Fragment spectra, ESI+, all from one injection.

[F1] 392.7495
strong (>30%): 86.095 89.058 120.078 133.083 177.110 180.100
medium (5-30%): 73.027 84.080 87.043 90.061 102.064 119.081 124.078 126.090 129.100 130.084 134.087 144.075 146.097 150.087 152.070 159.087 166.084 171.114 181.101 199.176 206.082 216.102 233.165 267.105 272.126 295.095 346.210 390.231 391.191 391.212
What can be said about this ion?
Low-mass fragments fit 89.058 C4H9O2+, 87.043 C4H7O2+, 86.095 C5H12N+, 84.080 C5H10N+, 73.027 C3H5O2+. Commonly read as 89.058 (polyethylene glycol unit), 86.095 (leucine or isoleucine immonium), though other structures fit. Elutes at 199 s.

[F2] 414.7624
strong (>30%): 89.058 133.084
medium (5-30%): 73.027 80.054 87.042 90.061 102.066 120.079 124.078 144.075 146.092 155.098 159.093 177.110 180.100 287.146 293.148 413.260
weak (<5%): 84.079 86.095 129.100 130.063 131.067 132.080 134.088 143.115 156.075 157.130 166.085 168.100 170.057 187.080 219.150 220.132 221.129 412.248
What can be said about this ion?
Low-mass fragments fit 89.058 C4H9O2+, 87.042 C4H7O2+, 73.027 C3H5O2+. Commonly read as 89.058 (polyethylene glycol unit), though other structures fit. Elutes at 200 s.

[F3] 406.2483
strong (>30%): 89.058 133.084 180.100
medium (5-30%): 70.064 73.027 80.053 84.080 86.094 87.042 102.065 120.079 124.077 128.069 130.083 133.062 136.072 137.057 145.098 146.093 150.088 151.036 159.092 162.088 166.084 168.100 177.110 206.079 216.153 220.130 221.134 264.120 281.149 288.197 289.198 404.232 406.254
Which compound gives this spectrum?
Low-mass fragments fit 89.058 C4H9O2+, 87.042 C4H7O2+, 84.080 C5H10N+, 73.027 C3H5O2+, 70.064 C4H8N+. Commonly read as 89.058 (polyethylene glycol unit), though other structures fit. Elutes at 201 s.

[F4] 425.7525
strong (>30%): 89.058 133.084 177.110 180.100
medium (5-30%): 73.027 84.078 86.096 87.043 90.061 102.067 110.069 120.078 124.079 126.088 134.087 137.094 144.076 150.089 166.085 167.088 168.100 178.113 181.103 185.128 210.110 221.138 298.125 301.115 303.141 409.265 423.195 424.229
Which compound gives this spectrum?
Low-mass fragments fit 89.058 C4H9O2+, 87.043 C4H7O2+, 86.096 C5H12N+, 84.078 C5H10N+, 73.027 C3H5O2+. Commonly read as 89.058 (polyethylene glycol unit), though other structures fit. Elutes at 201 s.

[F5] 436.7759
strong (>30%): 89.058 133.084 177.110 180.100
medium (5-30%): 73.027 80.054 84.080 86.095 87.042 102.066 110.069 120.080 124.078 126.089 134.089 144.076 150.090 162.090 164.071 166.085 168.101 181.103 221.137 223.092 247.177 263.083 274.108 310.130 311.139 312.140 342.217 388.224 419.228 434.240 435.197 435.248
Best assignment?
Low-mass fragments fit 89.058 C4H9O2+, 87.042 C4H7O2+, 86.095 C5H12N+, 84.080 C5H10N+, 73.027 C3H5O2+. Commonly read as 89.058 (polyethylene glycol unit), 86.095 (leucine or isoleucine immonium), though other structures fit. Elutes at 203 s.

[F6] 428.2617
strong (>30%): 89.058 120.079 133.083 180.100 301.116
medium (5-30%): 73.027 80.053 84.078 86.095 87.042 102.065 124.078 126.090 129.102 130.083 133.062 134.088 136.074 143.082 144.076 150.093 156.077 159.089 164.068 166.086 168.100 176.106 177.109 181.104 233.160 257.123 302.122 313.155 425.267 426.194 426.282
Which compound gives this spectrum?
Ion formula probably C22H38NO7+. The call may need more than this one scan. Elutes at 203 s.

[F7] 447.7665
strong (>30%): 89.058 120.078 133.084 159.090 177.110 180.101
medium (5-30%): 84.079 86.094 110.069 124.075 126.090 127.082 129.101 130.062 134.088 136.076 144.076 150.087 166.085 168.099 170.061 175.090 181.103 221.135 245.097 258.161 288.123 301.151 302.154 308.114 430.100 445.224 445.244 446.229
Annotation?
Low-mass fragments fit 89.058 C4H9O2+, 86.094 C5H12N+, 84.079 C5H10N+. Commonly read as 89.058 (polyethylene glycol unit), 86.094 (leucine or isoleucine immonium), though other structures fit. Elutes at 203 s.

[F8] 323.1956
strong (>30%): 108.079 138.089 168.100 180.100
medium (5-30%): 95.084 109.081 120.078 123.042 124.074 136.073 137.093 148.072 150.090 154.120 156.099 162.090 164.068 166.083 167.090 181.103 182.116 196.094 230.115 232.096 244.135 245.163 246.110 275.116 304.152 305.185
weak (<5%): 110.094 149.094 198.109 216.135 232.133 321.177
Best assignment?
Peaks explained: 180.100 C10H14NO2+, 108.079 C7H10N+. Ion formula probably C17H27N2O4+. Elutes at 205 s.

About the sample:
Source: Homo sapiens
Mass spectrometer: maXis
Material: homogenized human fecal material
Method: positive polarity, maXis Q-TOF
Study: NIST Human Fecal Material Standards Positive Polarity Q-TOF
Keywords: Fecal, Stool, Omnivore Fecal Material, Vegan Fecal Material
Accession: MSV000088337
